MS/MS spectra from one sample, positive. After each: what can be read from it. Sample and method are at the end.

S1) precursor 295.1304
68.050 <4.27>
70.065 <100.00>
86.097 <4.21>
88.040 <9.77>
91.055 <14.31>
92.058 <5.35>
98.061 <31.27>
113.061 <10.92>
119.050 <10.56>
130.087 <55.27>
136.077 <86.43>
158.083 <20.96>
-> Low-mass fragments fit 91.055 C7H7+, 88.040 C3H6NO2+, 70.065 C4H8N+. Possible markers: 70.065 (proline immonium). Retention 3.0 min.

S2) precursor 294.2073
58.065 <10.73> (C3H8N+)
91.055 <100.00> (C7H7+)
97.065 <4.30> (C6H9O+ loss of C11H19NO2)
123.081 <5.36> (C8H11O+ loss of C9H17NO2)
139.076 <9.37>
141.092 <8.65>
186.151 <4.75>
202.146 <10.64>
294.210 <17.63> (C17H28NO3+ (precursor))
-> Ion formula probably C17H28NO3+. Retention 3.0 min.

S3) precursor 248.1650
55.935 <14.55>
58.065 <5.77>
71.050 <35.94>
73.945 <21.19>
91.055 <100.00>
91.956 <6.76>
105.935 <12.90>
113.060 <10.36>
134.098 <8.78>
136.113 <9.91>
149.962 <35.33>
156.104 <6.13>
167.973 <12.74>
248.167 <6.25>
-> Low-mass fragments fit 91.055 C7H7+, 71.050 C4H7O+, 58.065 C3H8N+. Possible markers: 91.055 (benzyl or tropylium). Retention 3.2 min.

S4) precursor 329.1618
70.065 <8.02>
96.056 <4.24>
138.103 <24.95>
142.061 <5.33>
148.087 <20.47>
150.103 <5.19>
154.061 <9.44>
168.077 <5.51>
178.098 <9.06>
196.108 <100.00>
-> Ranked ion formulas (unconfirmed): C17H21N4O3+ 0.86. If right, neutral C17H20N4O3, [M+H]+. If C17H21N4O3+: main product ions: 196.108 C9H14N3O2+, 178.098 C9H12N3O+, 168.077 C7H10N3O2+, 154.061 C6H8N3O2+, 150.103 C8H12N3+, 148.087 C8H10N3+, 142.061 C5H8N3O2+, 138.103 C7H12N3+, 96.056 C4H6N3+, 70.065 C4H8N+. Retention 3.2 min.

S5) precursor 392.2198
70.065 <100.00> (C4H8N+)
86.096 <14.01> (C5H12N+)
136.076 <4.54> (C8H10NO+)
149.023 <12.25> (C8H5O3+)
183.150 <52.54> (C10H19N2O+)
211.145 <11.69> (C11H19N2O2+ loss of C9H11NO3)
-> [M+H]+ of C20H29N3O5; a weak lead is Pro-Leu-Tyr, CC(C)CC(NC(=O)C1CCCN1)C(=O)NC(Cc1ccc(O)cc1)C(=O)O or something close to it. Retention 3.3 min.
Chance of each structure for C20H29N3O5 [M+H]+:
- Pro-Ile-Tyr, CCC(C)C(NC(=O)C1CCCN1)C(=O)NC(Cc1ccc(O)cc1)C(=O)O 25%
- Pro-Leu-Tyr, CC(C)CC(NC(=O)C1CCCN1)C(=O)NC(Cc1ccc(O)cc1)C(=O)O 6%
- other 69%

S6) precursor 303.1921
68.050 <17.04> (C4H6N+)
70.065 <100.00> (C4H8N+)
71.049 <19.34> (C4H7O+)
72.081 <6.58> (C4H10N+)
98.060 <25.71> (C5H8NO+)
114.055 <27.27> (C5H8NO2+ loss of C9H19NO3)
116.071 <32.42> (C5H10NO2+ loss of C9H17NO3)
122.096 <9.70> (C8H12N+ loss of C6H15NO5)
124.112 <6.93> (C8H14N+ loss of C6H13NO5)
139.123 <6.57> (C8H15N2+ loss of C6H12O5)
140.107 <8.15> (C8H14NO+ loss of C6H13NO4)
144.066 <29.17> (C6H10NO3+ loss of C8H17NO2)
167.118 <8.39> (C9H15N2O+ loss of C5H12O4)
213.124 <8.70> (C10H17N2O3+ loss of C4H10O2)
-> Ion formula probably C14H27N2O5+. Retention 3.3 min.

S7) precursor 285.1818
68.049 <5.99> (C4H6N+)
70.065 <100.00> (C4H8N+)
71.049 <46.51> (C4H7O+)
74.024 <13.61> (C2H4NO2+)
88.076 <6.40> (C4H10NO+ loss of C10H15NO3)
98.060 <58.79> (C5H8NO+ loss of C9H17NO3)
114.055 <8.64> (C5H8NO2+ loss of C9H17NO2)
115.980 <20.03>
116.071 <40.55> (C5H10NO2+ loss of C9H15NO2)
124.112 <8.97> (C8H14N+ loss of C6H11NO4)
131.974 <53.12>
142.123 <21.44> (C8H16NO+ loss of C6H9NO3)
144.066 <60.16> (C6H10NO3+ loss of C8H15NO)
285.185 <6.35>
-> C14H25N2O4+; most likely C14H24N2O4 as [M+H]+. No structure assigned. Likely class: Carboxylic acids and derivatives. Retention 3.3 min.

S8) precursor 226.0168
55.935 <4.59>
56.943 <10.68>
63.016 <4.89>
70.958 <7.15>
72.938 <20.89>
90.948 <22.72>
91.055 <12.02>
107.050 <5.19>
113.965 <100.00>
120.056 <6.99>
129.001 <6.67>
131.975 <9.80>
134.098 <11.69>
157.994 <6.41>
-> Ranked ion formulas (unconfirmed): C9H8NO4S+ 0.58. If right, neutral C9H7NO4S, [M+H]+. If C9H8NO4S+: assigned ions: 131.975 C3H2NO3S+, 129.001 C5H5O2S+, 113.965 C3NO2S+, 107.050 C7H7O+, 91.055 C7H7+. Retention 3.4 min.

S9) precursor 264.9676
55.054 <14.90> (C4H7+)
55.934 <26.59>
69.070 <20.24> (C5H9+ loss of C2Cl3N2NaO)
70.065 <100.00> (C4H8N+ loss of C3HCl3NNaO)
71.049 <21.29> (C4H7O+ loss of C3H2Cl3N2Na)
81.070 <12.70> (C6H9+ loss of CCl3N2NaO)
83.085 <12.01>
95.085 <16.16>
98.060 <32.74> (C5H8NO+ loss of C2HCl3NNa)
116.071 <46.80>
122.071 <20.65>
144.065 <16.42>
197.961 <38.94> (C4H8Cl3NNa+ loss of C3HNO)
215.973 <12.21>
-> Ion formula probably C7H9Cl3N2NaO+. Retention 3.4 min.

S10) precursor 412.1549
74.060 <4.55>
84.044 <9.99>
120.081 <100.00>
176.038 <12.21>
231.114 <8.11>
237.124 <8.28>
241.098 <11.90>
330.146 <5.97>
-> Low-mass fragments fit 120.081 C8H10N+, 84.044 C4H6NO+. Possible markers: 120.081 (phenylalanine immonium). Retention 3.4 min.

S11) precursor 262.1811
58.065 <10.48> (C3H8N+)
91.054 <100.00> (C7H7+ loss of C9H17NO2)
170.118 <11.19> (C9H16NO2+ loss of C7H8)
262.181 <6.73> (C16H24NO2+ (precursor))
-> C16H24NO2+; most likely C16H24NO2 as [M]+. No structure assigned. Retention 3.6 min.

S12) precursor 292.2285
58.065 <21.79> (C3H8N+)
78.986 <4.04>
91.055 <100.00> (C7H7+)
100.007 <4.71>
137.097 <4.71> (C9H13O+ loss of C9H17NO)
139.113 <4.14>
155.107 <5.35> (C9H15O2+ loss of C9H15N)
156.980 <4.67>
184.171 <9.97>
200.167 <16.71>
292.230 <21.37> (C18H30NO2+ (precursor))
-> Ion formula probably C18H30NO2+. May be an in-source fragment. Retention 3.6 min.

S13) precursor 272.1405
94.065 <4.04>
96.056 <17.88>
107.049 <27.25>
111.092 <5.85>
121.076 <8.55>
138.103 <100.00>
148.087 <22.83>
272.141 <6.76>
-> Low-mass fragments fit 148.087 C8H10N3+, 138.103 C7H12N3+, 121.076 C7H9N2+, 111.092 C6H11N2+, 107.049 C7H7O+, 96.056 C4H6N3+. Ranked ion formulas (unconfirmed): C15H18N3O2+ 0.48. Retention 3.7 min.

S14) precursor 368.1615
91.054 <5.04> (C7H7+)
119.049 <6.95> (C8H7O+)
136.076 <100.00> (C8H10NO+)
146.060 <6.59> (C9H8NO+)
188.071 <42.92> (C11H10NO2+ loss of C9H12N2O2)
205.097 <11.13> (C11H13N2O2+ loss of C9H9NO2)
-> [M+H]+ of C20H21N3O4; probably YW dipeptide, NC(Cc1ccc(O)cc1)C(=O)NC(Cc1c[nH]c2ccccc12)C(=O)O or a near isomer. Likely class: Carboxylic acids and derivatives. Retention 3.7 min.
Chance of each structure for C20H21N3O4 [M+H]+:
- YW dipeptide, NC(Cc1ccc(O)cc1)C(=O)NC(Cc1c[nH]c2ccccc12)C(=O)O 75%
- other 25%

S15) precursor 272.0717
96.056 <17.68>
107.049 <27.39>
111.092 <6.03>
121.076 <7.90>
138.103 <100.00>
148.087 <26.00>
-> Ranked ion formulas (unconfirmed): C12H16Cl2N3+ 0.54. If right, neutral C12H15Cl2N3, [M+H]+. If C12H16Cl2N3+: peaks explained: 148.087 C8H10N3+, 138.103 C7H12N3+, 121.076 C7H9N2+, 111.092 C6H11N2+, 96.056 C4H6N3+. Retention 3.7 min.

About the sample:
Organism or sample type: Burkholderia
Instrument: Orbitrap ID-X
Preparation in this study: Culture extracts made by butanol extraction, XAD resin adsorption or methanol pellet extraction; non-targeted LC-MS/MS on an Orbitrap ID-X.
Sample metadata: method: Orbitrap ID-X LC-MS/MS; genotype: empty vector control; extract: butanol
Title: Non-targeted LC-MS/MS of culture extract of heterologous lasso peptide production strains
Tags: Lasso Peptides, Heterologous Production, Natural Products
